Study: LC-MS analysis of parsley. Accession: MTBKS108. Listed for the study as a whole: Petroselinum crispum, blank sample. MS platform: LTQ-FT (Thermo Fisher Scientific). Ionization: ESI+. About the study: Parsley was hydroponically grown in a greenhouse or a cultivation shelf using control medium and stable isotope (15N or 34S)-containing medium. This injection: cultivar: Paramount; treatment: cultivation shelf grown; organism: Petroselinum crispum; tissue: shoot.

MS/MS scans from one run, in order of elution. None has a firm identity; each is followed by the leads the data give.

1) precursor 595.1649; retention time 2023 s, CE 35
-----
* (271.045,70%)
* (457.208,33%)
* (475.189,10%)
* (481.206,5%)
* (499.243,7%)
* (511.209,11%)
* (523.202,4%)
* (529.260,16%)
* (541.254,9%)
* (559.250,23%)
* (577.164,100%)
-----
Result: Ion formula probably C27H31O15+. This scan alone may not settle the call. Some main peaks are unassigned, so the spectrum may be mixed.

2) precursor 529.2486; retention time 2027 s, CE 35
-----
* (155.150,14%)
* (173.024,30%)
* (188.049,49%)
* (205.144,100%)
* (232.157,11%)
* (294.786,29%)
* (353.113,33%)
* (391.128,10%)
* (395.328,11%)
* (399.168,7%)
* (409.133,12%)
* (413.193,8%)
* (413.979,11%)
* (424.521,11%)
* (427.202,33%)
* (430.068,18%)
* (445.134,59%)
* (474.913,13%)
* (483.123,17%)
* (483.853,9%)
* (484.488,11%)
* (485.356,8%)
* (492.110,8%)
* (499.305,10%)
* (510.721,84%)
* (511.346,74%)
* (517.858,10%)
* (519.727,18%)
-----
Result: Ion formula probably C22H41O14+. Some main peaks are unassigned, so the spectrum may be mixed.

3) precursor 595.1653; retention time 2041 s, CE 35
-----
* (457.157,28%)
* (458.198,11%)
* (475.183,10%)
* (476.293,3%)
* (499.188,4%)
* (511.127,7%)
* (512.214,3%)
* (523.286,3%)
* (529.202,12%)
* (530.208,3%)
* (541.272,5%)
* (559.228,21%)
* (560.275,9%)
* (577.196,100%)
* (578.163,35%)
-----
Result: Ion formula probably C27H31O15+. Some main peaks are unassigned, so the spectrum may be mixed.

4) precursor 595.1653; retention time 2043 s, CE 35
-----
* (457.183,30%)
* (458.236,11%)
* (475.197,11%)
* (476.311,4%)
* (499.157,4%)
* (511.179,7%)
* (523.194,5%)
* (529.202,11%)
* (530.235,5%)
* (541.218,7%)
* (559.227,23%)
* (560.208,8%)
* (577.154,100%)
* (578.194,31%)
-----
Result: Ion formula probably C27H31O15+. Estimated probability 0.77.
Assigned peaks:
  577.154 C27H29O14+ (H2O lost)
  511.179 C24H31O12+ (C3O3 lost)

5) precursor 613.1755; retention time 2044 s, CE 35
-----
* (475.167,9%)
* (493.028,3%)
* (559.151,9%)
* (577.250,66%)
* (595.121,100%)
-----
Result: Ion formula probably C27H33O16+. This ion alone may not settle the call. Some main peaks are unassigned, so the spectrum may be mixed.

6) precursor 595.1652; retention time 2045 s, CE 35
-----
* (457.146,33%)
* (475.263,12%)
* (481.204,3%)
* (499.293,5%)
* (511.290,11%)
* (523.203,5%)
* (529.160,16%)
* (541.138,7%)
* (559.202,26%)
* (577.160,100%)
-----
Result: Ion formula probably C27H31O15+. This scan alone may not settle the call.

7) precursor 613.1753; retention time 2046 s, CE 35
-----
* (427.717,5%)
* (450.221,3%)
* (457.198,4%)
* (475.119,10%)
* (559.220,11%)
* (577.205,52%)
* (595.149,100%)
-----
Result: Ion formula probably C27H33O16+. This ion alone may not settle the call. Some main peaks are unassigned, so the spectrum may be mixed.

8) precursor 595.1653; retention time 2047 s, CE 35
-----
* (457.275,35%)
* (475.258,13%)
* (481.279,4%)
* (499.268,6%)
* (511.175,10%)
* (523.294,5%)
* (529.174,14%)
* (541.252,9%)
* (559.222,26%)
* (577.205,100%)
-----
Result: Ion formula probably C27H31O15+. Some main peaks are unassigned, so the spectrum may be mixed.
